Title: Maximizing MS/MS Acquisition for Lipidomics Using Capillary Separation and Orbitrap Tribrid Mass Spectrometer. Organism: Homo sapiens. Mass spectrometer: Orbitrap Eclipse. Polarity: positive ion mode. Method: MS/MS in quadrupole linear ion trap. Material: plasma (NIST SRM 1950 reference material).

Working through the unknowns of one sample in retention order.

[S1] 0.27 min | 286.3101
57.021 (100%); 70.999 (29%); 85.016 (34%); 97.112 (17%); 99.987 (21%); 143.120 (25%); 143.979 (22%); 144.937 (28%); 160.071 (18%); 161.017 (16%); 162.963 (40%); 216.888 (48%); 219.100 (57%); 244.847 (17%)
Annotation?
Tentative composition C18H40NO+. Some main peaks are unassigned, so the spectrum may be mixed.

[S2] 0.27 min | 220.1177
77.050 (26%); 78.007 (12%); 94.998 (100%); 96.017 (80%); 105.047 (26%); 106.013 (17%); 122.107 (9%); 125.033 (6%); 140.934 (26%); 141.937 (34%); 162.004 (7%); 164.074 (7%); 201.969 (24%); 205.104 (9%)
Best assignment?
Tentative composition C9H18NO5+. Some main peaks are unassigned, so the spectrum may be mixed.

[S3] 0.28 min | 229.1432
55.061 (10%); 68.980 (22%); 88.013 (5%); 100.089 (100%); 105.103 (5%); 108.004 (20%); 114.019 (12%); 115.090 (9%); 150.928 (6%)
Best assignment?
Tentative composition C12H21O4+. This ion alone may not settle the call.

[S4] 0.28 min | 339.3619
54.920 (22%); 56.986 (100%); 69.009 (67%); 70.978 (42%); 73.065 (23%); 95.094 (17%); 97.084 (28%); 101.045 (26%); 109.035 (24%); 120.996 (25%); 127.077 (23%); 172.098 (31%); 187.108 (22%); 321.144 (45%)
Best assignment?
No formula scored well. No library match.

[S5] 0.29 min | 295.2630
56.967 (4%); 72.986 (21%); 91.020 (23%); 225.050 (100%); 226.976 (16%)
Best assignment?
Likely siloxane background ion. This scan alone may not settle the call.

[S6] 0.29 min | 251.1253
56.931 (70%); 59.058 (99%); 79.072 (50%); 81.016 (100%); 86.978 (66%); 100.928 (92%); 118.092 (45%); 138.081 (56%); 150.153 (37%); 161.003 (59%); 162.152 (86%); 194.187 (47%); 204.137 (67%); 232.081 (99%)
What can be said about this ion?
Tentative composition C12H20NaO4+. Some main peaks are unassigned, so the spectrum may be mixed.

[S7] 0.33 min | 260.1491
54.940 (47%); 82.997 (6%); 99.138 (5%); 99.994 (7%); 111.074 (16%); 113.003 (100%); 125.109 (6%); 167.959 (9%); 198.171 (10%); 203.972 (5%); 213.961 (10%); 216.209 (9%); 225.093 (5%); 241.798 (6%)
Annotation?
Composition C12H22NO5+; not identified further. This scan alone may not settle the call. Some main peaks are unassigned, so the spectrum may be mixed.

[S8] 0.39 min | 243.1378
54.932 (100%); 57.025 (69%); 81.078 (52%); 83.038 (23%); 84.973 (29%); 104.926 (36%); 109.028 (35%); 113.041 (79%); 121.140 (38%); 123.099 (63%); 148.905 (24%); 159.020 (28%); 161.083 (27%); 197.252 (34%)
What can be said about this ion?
No formula scored well. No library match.
